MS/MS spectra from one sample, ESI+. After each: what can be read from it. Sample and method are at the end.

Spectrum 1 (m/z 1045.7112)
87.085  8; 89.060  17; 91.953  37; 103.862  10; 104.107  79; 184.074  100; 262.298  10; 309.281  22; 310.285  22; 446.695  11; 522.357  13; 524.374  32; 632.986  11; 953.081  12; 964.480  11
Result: Fragments with one fitting formula: 104.107 C5H14NO+, 89.060 C4H9O2+. Commonly read as 104.107 (choline), 89.060 (polyethylene glycol unit), though other structures fit. Retention time: 4.0 min. Collision energy 27.5.

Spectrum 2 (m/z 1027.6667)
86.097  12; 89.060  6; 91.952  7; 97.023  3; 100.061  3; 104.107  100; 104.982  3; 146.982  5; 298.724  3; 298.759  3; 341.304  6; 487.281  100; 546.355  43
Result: Fragments with one fitting formula: 104.107 C5H14NO+, 89.060 C4H9O2+, 86.097 C5H12N+. Commonly read as 104.107 (choline), though other structures fit. Retention time: 4.1 min. Collision energy 27.5.

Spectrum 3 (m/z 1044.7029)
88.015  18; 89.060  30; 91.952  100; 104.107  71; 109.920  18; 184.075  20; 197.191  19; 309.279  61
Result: Fragments with one fitting formula: 104.107 C5H14NO+, 89.060 C4H9O2+. Commonly read as 104.107 (choline), 89.060 (polyethylene glycol unit), though other structures fit. Retention time: 4.1 min. Collision energy 27.5.

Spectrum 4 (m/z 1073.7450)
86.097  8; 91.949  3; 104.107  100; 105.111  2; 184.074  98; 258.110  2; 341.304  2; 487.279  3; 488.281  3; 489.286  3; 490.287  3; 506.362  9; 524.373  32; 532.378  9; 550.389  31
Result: Fragments with one fitting formula: 104.107 C5H14NO+, 86.097 C5H12N+. Commonly read as 104.107 (choline), though other structures fit. Retention time: 4.1 min. Collision energy 27.5.

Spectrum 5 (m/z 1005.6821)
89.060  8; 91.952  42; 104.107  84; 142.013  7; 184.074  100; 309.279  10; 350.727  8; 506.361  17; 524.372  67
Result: Fragments with one fitting formula: 142.013 C5H4NO4+, 104.107 C5H14NO+, 89.060 C4H9O2+. Commonly read as 104.107 (choline), though other structures fit. Retention time: 4.1 min. Collision energy 27.5.

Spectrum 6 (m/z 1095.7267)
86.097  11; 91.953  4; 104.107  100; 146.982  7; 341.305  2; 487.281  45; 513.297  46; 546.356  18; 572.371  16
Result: Fragments with one fitting formula: 104.107 C5H14NO+, 86.097 C5H12N+. Commonly read as 104.107 (choline), though other structures fit. Retention time: 4.1 min. Collision energy 27.5.

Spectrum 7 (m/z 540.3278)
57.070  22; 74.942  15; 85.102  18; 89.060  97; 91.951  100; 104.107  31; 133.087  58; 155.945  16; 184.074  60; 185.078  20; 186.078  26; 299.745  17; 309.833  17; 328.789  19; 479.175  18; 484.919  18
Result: Fragments with one fitting formula: 104.107 C5H14NO+, 89.060 C4H9O2+, 85.102 C6H13+, 57.070 C4H9+. Commonly read as 104.107 (choline), 89.060 (polyethylene glycol unit), though other structures fit. Retention time: 4.1 min. Collision energy 27.5.

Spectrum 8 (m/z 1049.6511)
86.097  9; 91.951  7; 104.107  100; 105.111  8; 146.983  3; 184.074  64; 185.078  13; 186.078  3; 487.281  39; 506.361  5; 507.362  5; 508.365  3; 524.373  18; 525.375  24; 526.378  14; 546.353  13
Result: Fragments with one fitting formula: 104.107 C5H14NO+, 86.097 C5H12N+. Commonly read as 104.107 (choline), though other structures fit. The spectrum may be mixed. Retention time: 4.1 min. Collision energy 27.5.

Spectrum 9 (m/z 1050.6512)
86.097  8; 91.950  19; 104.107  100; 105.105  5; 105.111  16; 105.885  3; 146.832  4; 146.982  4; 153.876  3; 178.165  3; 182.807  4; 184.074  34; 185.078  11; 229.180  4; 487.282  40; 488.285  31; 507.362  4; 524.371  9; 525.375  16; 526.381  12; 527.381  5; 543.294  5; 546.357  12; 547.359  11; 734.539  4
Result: Fragments with one fitting formula: 104.107 C5H14NO+, 86.097 C5H12N+. Commonly read as 104.107 (choline), though other structures fit. The spectrum may be mixed. Retention time: 4.1 min. Collision energy 27.5.

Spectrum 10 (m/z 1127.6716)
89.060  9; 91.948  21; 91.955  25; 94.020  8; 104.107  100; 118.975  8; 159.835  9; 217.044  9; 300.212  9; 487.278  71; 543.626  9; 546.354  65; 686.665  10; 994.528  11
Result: Fragments with one fitting formula: 104.107 C5H14NO+, 89.060 C4H9O2+. Commonly read as 104.107 (choline), though other structures fit. Retention time: 4.1 min. Collision energy 27.5.

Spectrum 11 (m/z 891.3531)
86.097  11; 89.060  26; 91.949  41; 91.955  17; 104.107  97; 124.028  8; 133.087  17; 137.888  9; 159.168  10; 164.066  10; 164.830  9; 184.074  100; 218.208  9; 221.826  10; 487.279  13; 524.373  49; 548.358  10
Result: Fragments with one fitting formula: 104.107 C5H14NO+, 89.060 C4H9O2+, 86.097 C5H12N+. Commonly read as 104.107 (choline), 89.060 (polyethylene glycol unit), though other structures fit. Retention time: 4.1 min. Collision energy 27.5.

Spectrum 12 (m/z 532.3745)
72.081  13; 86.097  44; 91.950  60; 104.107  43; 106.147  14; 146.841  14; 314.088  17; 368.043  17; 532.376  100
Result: Ion formula probably C26H56NNaO6P+. A better scan would help confirm this. Retention time: 4.1 min. Collision energy 27.5.

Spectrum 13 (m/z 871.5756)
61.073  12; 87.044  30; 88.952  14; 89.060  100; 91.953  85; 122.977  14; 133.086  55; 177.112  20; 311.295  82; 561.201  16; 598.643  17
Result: Fragments with one fitting formula: 89.060 C4H9O2+, 87.044 C4H7O2+. Commonly read as 89.060 (polyethylene glycol unit), though other structures fit. Retention time: 4.1 min. Collision energy 27.5.

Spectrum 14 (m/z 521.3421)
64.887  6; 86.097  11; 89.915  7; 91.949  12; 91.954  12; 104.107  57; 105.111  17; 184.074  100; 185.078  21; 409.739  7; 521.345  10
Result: Probably LPC 18:2, C26H50NO7P, as [M+H]+. What was isolated is the M+1 isotope of that ion. Confidence 0.76. Retention time: 4.2 min. Collision energy 27.5.

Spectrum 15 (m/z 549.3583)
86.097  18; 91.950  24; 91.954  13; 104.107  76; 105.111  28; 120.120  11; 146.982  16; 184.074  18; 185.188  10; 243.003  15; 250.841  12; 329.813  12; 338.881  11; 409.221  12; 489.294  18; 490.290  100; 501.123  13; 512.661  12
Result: Fragments with one fitting formula: 104.107 C5H14NO+, 86.097 C5H12N+. Commonly read as 104.107 (choline), though other structures fit. Retention time: 4.2 min. Collision energy 27.5.

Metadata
Sample origin: Mus musculus
MS platform: Thermo Q Exactive Orbitrap
Study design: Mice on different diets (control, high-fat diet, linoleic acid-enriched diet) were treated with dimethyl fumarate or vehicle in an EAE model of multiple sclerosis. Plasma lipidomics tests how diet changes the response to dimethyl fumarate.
Material: blood plasma
Medium: control diet
Treatment: dimethyl fumarate
This injection: chromatography: Reversed phase; Thermo Acclaim C30 (150 x 2.1mm,3um)
Title: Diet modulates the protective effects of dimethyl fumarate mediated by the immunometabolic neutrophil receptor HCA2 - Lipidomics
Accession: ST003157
